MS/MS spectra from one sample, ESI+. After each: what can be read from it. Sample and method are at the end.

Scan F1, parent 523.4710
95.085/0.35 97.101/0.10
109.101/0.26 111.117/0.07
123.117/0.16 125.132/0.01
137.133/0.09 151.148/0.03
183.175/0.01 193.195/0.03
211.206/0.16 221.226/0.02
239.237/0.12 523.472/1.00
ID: Best ion formula, uncertain: C33H63O4+. RT = 1315 s.
Fragment ions: 95.085 = C7H11+; 97.101 = C7H13+; 109.101 = C8H13+; 111.117 = C8H15+; 123.117 = C9H15+; 125.132 = C9H17+; 137.133 = C10H17+; 151.148 = C11H19+; 183.175 = C12H23O+; 193.195 = C14H25+; 211.206 = C14H27O+; 221.226 = C16H29+; 239.237 = C16H31O+; 523.472 = C33H63O4+ (precursor)

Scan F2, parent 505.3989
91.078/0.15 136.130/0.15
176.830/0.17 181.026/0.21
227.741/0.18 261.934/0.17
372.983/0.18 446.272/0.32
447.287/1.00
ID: Best ion formula, uncertain: C30H53N2O4+. This scan alone may not settle the call. RT = 1323 s

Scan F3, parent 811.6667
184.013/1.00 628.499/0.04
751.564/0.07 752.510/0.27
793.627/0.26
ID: Ion C47H92N2O6P+, likely [M+H]+ of C47H91N2O6P; structure open. Class: Sphingolipids. This scan alone may not settle the call. (p = 0.75). RT = 1330 s

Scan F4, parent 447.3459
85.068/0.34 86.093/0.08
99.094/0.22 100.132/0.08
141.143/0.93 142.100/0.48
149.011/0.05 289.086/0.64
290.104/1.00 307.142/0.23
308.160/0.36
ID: Best ion formula, uncertain: C28H47O4+. This scan alone may not settle the call. Some main peaks are unassigned, so the spectrum may be mixed. RT = 1331 s

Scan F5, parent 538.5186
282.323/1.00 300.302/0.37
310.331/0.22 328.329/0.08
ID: Best ion formula, uncertain: C34H68NO3+. Some main peaks are unassigned, so the spectrum may be mixed. RT = 1333 s

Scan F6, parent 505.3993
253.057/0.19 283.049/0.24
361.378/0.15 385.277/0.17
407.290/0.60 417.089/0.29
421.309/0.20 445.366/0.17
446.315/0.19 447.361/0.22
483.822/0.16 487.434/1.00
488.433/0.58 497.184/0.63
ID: Best ion formula, uncertain: C30H53N2O4+. This scan alone may not settle the call. RT = 1333 s

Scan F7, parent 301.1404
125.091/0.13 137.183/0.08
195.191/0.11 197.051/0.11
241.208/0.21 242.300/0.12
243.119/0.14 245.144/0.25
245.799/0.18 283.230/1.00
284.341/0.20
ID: The ion is C16H22NaO4+. Another ion of the same compound would help confirm this. RT = 1342 s

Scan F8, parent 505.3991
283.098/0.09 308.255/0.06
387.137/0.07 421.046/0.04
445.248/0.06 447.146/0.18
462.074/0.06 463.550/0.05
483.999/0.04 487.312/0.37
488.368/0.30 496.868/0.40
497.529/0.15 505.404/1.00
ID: Best ion formula, uncertain: C30H53N2O4+. This scan alone may not settle the call. RT = 1342 s

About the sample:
MS platform: LTQ Velos ETD
Run type: pooled QC
Method: LC-MS/MS lipidomics, positive mode
Data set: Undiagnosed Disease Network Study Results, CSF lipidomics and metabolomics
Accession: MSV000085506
